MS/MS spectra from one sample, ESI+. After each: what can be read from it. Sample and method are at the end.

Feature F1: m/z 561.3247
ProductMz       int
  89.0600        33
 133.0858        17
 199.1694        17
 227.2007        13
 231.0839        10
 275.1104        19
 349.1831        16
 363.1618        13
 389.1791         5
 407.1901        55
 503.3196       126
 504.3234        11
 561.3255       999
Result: [M+Na]+ of C26H50O11, probably CCCCCCCCCC(=O)OCCOCCOCCOCCOCCOCCOCCOCC(=O)O. It comes off at 6.1 min.
Chance of each structure for C26H50O11 [M+Na]+: CCCCCCCCCC(=O)OCCOCCOCCOCCOCCOCCOCCOCC(=O)O 74%; other 26%
Annotated peaks: m/z 89.0600 C4H9O2+; m/z 199.1694 C12H23O2+; m/z 227.2007 C14H27O2+; m/z 231.0839 C8H16NaO6+; m/z 275.1104 C10H20NaO7+; m/z 349.1831 C14H30NaO8+; m/z 363.1618 C14H28NaO9+; m/z 389.1791 C16H30NaO9+; m/z 503.3196 C24H48NaO9+; m/z 561.3255 C26H50NaO11+ (precursor)

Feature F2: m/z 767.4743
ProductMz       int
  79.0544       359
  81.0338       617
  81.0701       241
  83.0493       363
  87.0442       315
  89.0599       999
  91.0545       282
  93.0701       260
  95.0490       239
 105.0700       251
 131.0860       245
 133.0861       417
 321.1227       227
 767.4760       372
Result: Best ion formula, uncertain: C36H72NaO15+. This ion alone may not settle the call. It comes off at 6.0 min.
Annotated peaks: m/z 79.0544 C6H7+; m/z 81.0338 C5H5O+; m/z 81.0701 C6H9+; m/z 83.0493 C5H7O+; m/z 87.0442 C4H7O2+; m/z 89.0599 C4H9O2+; m/z 91.0545 C7H7+; m/z 93.0701 C7H9+; m/z 95.0490 C6H7O+; m/z 105.0700 C8H9+; m/z 131.0860 C10H11+; m/z 767.4760 C36H72NaO15+ (precursor)

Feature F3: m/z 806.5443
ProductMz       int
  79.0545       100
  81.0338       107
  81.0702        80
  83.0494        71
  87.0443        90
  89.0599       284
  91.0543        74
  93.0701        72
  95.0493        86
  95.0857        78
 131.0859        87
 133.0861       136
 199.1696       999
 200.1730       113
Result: C38H80NO16+; most likely C38H76O16 as [M+NH4]+. No structure assigned. It comes off at 6.0 min.
Chance of each structure for C38H76O16 [M+NH4]+: CCCCCCCCCC(=O)OCCOCCOCCOCCOCCOCCOCCOCCOCCOCCOCCOCCOCCOCCO 46%; other 54%
Annotated peaks: m/z 79.0545 C6H7+; m/z 81.0338 C5H5O+; m/z 81.0702 C6H9+; m/z 83.0494 C5H7O+; m/z 87.0443 C4H7O2+; m/z 89.0599 C4H9O2+; m/z 91.0543 C7H7+; m/z 93.0701 C7H9+; m/z 95.0493 C6H7O+; m/z 95.0857 C7H11+; m/z 131.0859 C10H11+; m/z 199.1696 C12H23O2+

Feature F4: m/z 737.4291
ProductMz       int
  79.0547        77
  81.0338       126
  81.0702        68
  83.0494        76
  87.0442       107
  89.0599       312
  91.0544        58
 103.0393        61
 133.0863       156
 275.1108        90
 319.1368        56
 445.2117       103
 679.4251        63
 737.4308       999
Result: [M+Na]+ of C34H66O15; best candidate, uncertain: CCCCCCCCCC(=O)OCCOCCOCCOCCOCCOCCOCCOCCOCCOCCOCCOCC(=O)O. It comes off at 6.0 min.
Chance of each structure for C34H66O15 [M+Na]+: CCCCCCCCCC(=O)OCCOCCOCCOCCOCCOCCOCCOCCOCCOCCOCCOCC(=O)O 56%; other 44%
Annotated peaks: m/z 79.0547 C6H7+; m/z 81.0338 C5H5O+; m/z 81.0702 C6H9+; m/z 83.0494 C5H7O+; m/z 87.0442 C4H7O2+; m/z 89.0599 C4H9O2+; m/z 91.0544 C7H7+; m/z 103.0393 C4H7O3+; m/z 275.1108 C10H20NaO7+; m/z 319.1368 C12H24NaO8+; m/z 737.4308 C34H66NaO15+ (precursor)

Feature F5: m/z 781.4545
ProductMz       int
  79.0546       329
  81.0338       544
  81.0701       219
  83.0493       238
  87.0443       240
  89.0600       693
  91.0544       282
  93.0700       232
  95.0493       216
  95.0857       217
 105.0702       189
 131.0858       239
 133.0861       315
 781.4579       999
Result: C36H70NaO16+; most likely C36H70O16 as [M+Na]+. No structure assigned. Likely class: Carboxylic acids and derivatives. This ion alone may not settle the call. It comes off at 6.0 min.
Annotated peaks: m/z 79.0546 C6H7+; m/z 81.0338 C5H5O+; m/z 81.0701 C6H9+; m/z 83.0493 C5H7O+; m/z 87.0443 C4H7O2+; m/z 89.0600 C4H9O2+; m/z 91.0544 C7H7+; m/z 93.0700 C7H9+; m/z 95.0493 C6H7O+; m/z 95.0857 C7H11+; m/z 105.0702 C8H9+; m/z 131.0858 C10H11+; m/z 781.4579 C36H70NaO16+ (precursor)

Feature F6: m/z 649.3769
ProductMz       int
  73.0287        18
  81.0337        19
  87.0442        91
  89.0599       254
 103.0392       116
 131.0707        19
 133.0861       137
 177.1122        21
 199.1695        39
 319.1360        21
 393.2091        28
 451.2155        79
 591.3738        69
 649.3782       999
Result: Best ion formula, uncertain: C30H58NaO13+. It comes off at 6.0 min.
Annotated peaks: m/z 73.0287 C3H5O2+; m/z 81.0337 C5H5O+; m/z 87.0442 C4H7O2+; m/z 89.0599 C4H9O2+; m/z 103.0392 C4H7O3+; m/z 131.0707 C6H11O3+; m/z 199.1695 C12H23O2+; m/z 319.1360 C12H24NaO8+; m/z 393.2091 C16H34NaO9+; m/z 451.2155 C18H36NaO11+; m/z 649.3782 C30H58NaO13+ (precursor)

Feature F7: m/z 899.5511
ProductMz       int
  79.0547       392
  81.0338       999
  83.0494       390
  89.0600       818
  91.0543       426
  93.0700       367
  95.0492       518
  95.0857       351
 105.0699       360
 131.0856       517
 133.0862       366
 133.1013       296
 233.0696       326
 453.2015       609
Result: C42H84NaO18+; most likely C42H84O18 as [M+Na]+. No structure assigned. This ion alone may not settle the call. It comes off at 6.0 min.
Annotated peaks: m/z 79.0547 C6H7+; m/z 81.0338 C5H5O+; m/z 83.0494 C5H7O+; m/z 89.0600 C4H9O2+; m/z 91.0543 C7H7+; m/z 93.0700 C7H9+; m/z 95.0492 C6H7O+; m/z 95.0857 C7H11+; m/z 105.0699 C8H9+; m/z 131.0856 C10H11+

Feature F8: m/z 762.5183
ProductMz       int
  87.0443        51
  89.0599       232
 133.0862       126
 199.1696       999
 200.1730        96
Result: [M+NH4]+ of C36H72O15, probably CCCCCCCCCC(=O)OCCOCCOCCOCCOCCOCCOCCOCCOCCOCCOCCOCCOCCO. Likely class: Fatty Acyls. It comes off at 6.0 min.
Chance of each structure for C36H72O15 [M+NH4]+: CCCCCCCCCC(=O)OCCOCCOCCOCCOCCOCCOCCOCCOCCOCCOCCOCCOCCO 71%; other 29%
Annotated peaks: m/z 87.0443 C4H7O2+; m/z 89.0599 C4H9O2+; m/z 199.1696 C12H23O2+

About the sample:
Acquired on: Q Exactive
Method: C18 RP-UHPLC Q Exactive positive
Run type: blank
Project: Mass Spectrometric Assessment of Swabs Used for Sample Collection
Tags: Swab, metabolomics, GNPS, feces
MassIVE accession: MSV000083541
